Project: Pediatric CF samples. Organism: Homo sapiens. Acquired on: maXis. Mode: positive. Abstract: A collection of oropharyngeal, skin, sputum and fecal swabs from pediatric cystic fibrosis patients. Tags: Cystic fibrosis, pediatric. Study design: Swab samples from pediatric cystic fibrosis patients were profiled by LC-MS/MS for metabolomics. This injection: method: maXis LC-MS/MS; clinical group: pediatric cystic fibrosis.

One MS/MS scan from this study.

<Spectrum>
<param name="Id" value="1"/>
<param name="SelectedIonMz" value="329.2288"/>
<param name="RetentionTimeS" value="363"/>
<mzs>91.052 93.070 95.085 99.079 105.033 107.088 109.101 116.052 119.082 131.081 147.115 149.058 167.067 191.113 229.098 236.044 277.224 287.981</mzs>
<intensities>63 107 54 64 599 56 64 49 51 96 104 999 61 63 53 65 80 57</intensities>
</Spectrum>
Fragments with one fitting formula: 109.101 C8H13+, 95.085 C7H11+, 93.070 C7H9+.
